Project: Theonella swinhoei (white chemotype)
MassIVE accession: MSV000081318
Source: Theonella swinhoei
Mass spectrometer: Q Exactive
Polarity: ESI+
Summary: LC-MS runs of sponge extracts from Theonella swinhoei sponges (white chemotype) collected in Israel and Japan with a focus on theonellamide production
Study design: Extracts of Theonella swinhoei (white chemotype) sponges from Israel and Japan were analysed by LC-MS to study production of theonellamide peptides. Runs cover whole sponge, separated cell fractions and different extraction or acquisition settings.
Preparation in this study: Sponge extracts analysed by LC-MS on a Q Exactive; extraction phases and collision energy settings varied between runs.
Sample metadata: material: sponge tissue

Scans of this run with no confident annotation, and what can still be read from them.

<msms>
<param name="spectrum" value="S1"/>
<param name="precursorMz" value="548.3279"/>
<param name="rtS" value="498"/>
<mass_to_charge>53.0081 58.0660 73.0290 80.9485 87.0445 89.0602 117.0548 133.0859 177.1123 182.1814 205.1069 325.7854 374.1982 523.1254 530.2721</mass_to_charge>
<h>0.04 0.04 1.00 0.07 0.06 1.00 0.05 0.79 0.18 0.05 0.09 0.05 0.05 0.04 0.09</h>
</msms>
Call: Small ions: 133.0859 C6H13O3+, 89.0602 C4H9O2+, 87.0445 C4H7O2+, 73.0290 C3H5O2+. Often a marker: 133.0859 (polyethylene glycol unit), 89.0602 (polyethylene glycol unit); isomers are possible.

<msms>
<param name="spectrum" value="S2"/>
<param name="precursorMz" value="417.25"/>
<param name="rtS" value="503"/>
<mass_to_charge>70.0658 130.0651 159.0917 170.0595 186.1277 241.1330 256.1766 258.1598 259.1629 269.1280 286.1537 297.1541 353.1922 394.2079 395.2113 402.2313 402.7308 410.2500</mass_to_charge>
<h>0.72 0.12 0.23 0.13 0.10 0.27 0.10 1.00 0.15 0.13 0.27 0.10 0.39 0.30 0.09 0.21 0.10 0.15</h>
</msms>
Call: Small ions: 159.0917 C10H11N2+, 130.0651 C9H8N+, 70.0658 C4H8N+. Often a marker: 159.0917 (tryptophan immonium), 70.0658 (proline immonium); isomers are possible.

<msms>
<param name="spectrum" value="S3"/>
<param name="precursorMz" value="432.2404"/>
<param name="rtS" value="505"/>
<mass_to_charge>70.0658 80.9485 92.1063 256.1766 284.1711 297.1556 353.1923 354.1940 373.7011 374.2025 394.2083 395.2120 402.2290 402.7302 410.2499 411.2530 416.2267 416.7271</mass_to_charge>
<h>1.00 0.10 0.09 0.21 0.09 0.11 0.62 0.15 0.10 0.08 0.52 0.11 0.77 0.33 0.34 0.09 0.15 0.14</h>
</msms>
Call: Small ions: 70.0658 C4H8N+. Often a marker: 70.0658 (proline immonium); isomers are possible.
